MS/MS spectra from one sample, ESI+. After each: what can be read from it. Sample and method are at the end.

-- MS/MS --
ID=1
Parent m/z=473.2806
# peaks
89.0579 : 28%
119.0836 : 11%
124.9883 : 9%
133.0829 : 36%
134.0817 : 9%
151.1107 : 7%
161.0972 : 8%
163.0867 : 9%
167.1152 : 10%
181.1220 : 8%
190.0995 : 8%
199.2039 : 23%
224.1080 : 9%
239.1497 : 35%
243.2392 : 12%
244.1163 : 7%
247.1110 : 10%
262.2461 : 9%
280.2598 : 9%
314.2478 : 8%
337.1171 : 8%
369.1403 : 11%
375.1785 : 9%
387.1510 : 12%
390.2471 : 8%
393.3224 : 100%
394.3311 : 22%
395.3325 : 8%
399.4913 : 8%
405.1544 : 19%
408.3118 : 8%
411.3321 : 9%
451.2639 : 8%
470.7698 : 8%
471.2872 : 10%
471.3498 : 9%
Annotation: Losses from the precursor: SO3 to 393.3224. Fragments with one fitting formula: 89.0579 C4H9O2+. Commonly read as 89.0579 (polyethylene glycol unit), though other structures fit. RT 4.4 min.

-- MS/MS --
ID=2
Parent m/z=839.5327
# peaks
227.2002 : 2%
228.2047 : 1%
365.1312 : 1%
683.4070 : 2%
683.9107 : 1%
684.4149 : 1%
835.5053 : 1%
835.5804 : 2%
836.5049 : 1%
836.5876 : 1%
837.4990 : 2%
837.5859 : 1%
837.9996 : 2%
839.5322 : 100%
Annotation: Tentative composition C40H80NaO16+. RT 4.6 min.

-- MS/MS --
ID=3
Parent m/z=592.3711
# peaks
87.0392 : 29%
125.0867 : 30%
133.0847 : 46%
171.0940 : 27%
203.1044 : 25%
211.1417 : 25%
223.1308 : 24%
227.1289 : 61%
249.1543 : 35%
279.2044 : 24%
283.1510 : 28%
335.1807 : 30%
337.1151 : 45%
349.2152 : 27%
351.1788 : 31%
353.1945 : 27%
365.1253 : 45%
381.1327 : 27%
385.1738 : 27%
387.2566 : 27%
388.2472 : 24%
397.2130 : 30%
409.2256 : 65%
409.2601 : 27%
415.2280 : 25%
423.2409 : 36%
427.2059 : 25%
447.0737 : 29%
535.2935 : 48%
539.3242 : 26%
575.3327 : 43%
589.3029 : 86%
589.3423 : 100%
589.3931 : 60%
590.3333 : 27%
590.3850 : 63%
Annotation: Tentative composition C29H54NO11+. This ion alone may not settle the call. RT 3.9 min.

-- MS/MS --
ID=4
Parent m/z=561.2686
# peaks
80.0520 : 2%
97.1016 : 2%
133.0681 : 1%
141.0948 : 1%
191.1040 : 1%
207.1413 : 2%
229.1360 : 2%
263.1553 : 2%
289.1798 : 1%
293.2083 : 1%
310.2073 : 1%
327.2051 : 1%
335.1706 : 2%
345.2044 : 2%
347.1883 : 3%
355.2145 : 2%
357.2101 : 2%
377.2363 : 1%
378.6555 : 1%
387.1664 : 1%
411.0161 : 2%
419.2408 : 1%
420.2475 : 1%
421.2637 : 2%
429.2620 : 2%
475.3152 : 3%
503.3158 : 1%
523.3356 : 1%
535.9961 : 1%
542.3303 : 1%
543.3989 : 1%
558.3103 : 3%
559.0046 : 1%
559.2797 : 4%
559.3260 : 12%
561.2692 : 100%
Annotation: Losses from the precursor: C2H8NO4P to 420.2475. Fragments with one fitting formula: 97.1016 C7H13+. RT 4.5 min.

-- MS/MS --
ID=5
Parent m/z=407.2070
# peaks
149.0594 : 5% (C9H9O2+)
176.9960 : 3%
177.0571 : 2%
192.1496 : 2%
197.1118 : 3%
216.0994 : 3%
224.0951 : 3%
233.1185 : 3%
263.2021 : 3%
285.0622 : 3%
300.0907 : 2%
327.2514 : 100% (C17H36NaO4+ (loss of SO3))
328.2498 : 17%
329.2566 : 2%
337.1052 : 2%
338.1660 : 2%
341.1548 : 2%
373.2645 : 2%
379.2942 : 2%
388.2515 : 2%
405.2249 : 4%
405.2642 : 6%
Annotation: Ion C17H36NaO7S+, likely [M+Na]+ of C17H36O7S; structure open. Likely class: Organic sulfuric acids and derivatives. RT 4.4 min.
Ranked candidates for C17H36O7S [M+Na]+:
- 2-[2-(2-undecoxyethoxy)ethoxy]ethyl hydrogen sulfate, CCCCCCCCCCCOCCOCCOCCOS(=O)(=O)O: 0.46
- none of these: 0.54

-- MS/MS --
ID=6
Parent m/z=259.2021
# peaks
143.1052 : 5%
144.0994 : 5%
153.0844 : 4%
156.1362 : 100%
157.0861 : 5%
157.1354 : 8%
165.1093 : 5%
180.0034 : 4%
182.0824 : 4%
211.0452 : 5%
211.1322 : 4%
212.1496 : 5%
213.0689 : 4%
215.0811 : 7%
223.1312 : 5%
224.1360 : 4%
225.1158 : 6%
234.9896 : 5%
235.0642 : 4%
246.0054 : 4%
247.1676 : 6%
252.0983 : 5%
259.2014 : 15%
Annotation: Ranked ion formulas (unconfirmed): C13H27N2O3+ 0.19. RT 2.3 min.

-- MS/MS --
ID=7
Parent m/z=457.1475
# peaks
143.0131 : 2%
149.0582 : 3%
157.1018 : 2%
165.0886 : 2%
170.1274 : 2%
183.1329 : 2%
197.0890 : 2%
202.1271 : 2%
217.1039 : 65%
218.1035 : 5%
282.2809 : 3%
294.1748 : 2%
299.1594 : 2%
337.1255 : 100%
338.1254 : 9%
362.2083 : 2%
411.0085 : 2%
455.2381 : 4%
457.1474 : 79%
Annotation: Tentative composition C22H26NaO9+. RT 4.3 min.

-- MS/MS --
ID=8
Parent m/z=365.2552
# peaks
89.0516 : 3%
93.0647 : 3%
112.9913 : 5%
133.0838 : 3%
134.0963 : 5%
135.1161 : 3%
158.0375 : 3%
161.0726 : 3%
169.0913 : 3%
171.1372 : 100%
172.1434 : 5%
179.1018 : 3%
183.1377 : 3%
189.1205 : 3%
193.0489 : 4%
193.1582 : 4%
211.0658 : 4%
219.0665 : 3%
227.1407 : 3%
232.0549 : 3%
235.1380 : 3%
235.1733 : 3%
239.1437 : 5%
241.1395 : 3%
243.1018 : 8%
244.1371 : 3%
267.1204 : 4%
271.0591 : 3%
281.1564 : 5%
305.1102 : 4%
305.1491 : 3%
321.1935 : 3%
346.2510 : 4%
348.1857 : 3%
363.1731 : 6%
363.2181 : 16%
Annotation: Ranked ion formulas (unconfirmed): C18H37O7+ 0.10. RT 3.9 min.

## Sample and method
Sample origin: Homo sapiens
Instrument: maXis
Material: skin
Clinical group: healthy
Dataset: DrugMetabolism
